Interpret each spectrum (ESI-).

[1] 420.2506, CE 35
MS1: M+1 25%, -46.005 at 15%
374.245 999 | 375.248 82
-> Ion formula probably C22H34N3O5-. Class: Benzene and substituted derivatives. Elutes at 9.5 min.
Peak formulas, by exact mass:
m/z 374.245 C21H32N3O3-

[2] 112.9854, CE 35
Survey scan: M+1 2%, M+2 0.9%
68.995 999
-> Likely Trifluoroacetic acid, O=C(O)C(F)(F)F (C2HF3O2, [M-H]-). Class: Carboxylic acids and derivatives. Elutes at 9.5 min.
Ranked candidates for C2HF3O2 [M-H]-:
81% Trifluoroacetic acid, O=C(O)C(F)(F)F
19% not listed
Peak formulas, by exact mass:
m/z 68.995 CF3-

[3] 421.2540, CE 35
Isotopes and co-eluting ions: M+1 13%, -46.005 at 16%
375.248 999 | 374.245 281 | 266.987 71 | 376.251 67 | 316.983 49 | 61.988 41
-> Ion formula probably C22H34N3O5-. The selected precursor is its M+1 isotope peak. Elutes at 9.5 min.

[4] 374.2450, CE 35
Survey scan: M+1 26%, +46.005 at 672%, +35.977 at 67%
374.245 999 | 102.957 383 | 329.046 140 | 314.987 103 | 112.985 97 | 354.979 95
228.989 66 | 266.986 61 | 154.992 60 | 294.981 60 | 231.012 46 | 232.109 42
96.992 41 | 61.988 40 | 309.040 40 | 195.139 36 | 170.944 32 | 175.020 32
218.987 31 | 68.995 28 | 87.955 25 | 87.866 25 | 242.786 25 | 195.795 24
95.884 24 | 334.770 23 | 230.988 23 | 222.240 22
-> Ion formula probably C21H32N3O3-. This ion alone may not settle the call. Elutes at 9.5 min.

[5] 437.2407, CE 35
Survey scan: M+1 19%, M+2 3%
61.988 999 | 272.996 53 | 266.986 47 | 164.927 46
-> Ranked ion formulas (unconfirmed): C21H33N4O6-, score 0.12. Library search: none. Elutes at 9.5 min.

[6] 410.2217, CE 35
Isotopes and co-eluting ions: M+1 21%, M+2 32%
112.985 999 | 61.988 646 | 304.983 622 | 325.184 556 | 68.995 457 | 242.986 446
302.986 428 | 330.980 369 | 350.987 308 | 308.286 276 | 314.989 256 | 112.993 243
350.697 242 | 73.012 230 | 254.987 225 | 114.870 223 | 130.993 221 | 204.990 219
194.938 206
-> Ion formula probably C21H33ClN3O3-. This ion alone may not settle the call. Much of the strong signal is not assigned to this ion. Elutes at 9.5 min.

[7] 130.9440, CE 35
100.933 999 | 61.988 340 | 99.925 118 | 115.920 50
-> Likely inorganic or metal-containing ion. Elutes at 9.6 min.

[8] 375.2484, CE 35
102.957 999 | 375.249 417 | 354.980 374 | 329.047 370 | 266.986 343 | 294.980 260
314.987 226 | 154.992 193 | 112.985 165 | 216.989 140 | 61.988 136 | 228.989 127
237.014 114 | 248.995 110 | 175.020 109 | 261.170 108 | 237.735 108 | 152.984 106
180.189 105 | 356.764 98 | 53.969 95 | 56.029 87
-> Ion formula probably C21H32N3O3-. The selected precursor is its M+1 isotope peak. The spectrum may be mixed. Elutes at 9.6 min.

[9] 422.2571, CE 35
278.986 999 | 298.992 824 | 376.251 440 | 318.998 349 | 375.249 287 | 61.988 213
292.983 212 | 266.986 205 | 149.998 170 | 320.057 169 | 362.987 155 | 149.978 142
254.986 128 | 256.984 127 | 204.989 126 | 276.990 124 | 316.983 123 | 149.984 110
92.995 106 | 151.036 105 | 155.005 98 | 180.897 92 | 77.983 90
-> Ion formula probably C22H34N3O5-. The selected precursor is its M+2 isotope peak. The spectrum may be mixed. Elutes at 9.6 min.

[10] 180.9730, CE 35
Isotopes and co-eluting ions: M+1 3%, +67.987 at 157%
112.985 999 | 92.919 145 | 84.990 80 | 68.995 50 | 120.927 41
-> Tentatively Trifluoroacetic acid, O=C(O)C(F)(F)F (C2HF3O2, [M-H+HCOONa]-). This ion alone may not settle the call. Elutes at 9.6 min.
Peak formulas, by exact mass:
m/z 68.995 CF3-
m/z 84.990 CF3O-
m/z 112.985 C2F3O2-

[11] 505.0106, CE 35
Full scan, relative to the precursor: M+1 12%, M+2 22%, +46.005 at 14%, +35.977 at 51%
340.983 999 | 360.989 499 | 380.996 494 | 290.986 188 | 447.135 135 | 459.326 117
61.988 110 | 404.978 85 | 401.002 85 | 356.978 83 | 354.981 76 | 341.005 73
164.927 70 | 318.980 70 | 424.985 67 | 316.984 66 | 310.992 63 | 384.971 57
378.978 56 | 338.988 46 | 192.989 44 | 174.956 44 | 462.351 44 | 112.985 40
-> Likely inorganic or metal-containing ion. Elutes at 9.6 min.

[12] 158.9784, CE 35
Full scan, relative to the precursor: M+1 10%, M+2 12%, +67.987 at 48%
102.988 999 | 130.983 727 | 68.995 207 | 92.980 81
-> Probably not a sample metabolite as such: magnesium adduct ion, MgC3H3O6-. This scan alone may not settle the call. Elutes at 9.6 min.

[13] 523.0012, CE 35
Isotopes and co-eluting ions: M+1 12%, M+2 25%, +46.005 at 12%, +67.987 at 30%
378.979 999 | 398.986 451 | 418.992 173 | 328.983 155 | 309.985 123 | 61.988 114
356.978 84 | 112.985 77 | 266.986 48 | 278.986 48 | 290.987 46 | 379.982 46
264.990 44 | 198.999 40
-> Likely inorganic or metal-containing ion. Elutes at 9.6 min.

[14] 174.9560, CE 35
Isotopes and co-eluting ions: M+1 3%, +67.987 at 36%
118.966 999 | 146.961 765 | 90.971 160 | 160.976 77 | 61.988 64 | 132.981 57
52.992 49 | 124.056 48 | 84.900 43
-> Probably not a sample metabolite as such: calcium adduct ion, CaC3H3O6-. Elutes at 9.6 min.

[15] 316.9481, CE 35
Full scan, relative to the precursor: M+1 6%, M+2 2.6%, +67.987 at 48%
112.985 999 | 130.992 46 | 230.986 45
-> Likely inorganic or metal-containing ion. Elutes at 9.6 min.

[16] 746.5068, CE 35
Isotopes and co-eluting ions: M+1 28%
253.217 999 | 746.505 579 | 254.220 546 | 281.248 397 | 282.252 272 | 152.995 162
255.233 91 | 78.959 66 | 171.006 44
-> Ion formula probably C40H74O10P-. Elutes at 9.6 min.

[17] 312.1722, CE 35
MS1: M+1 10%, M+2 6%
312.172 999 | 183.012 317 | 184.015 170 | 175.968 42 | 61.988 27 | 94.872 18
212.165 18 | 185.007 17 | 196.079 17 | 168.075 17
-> C17H27O3S-; most likely C17H28O3S as [M-H]-. No structure assigned. Class: Benzene and substituted derivatives. The selected precursor is its M+1 isotope peak. Elutes at 9.6 min.

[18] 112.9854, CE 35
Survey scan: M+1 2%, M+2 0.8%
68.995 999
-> Likely Trifluoroacetic acid, O=C(O)C(F)(F)F (C2HF3O2, [M-H]-). Class: Carboxylic acids and derivatives. Elutes at 9.6 min.
Ranked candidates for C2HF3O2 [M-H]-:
81% Trifluoroacetic acid, O=C(O)C(F)(F)F
19% not listed
Peak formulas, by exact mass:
m/z 68.995 CF3-

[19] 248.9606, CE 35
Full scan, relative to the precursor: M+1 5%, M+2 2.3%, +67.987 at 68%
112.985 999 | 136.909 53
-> Likely inorganic or metal-containing ion. This scan alone may not settle the call. Elutes at 9.6 min.

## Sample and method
Species: Vibrio cholerae
MS platform: Thermo Fusion Orbitrap
Study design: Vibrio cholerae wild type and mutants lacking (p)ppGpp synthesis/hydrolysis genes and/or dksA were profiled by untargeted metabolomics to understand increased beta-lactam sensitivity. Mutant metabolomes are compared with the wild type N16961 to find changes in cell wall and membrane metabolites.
Material: bacterial cells
Strain: N16961 background
Method: rp neg
Sample: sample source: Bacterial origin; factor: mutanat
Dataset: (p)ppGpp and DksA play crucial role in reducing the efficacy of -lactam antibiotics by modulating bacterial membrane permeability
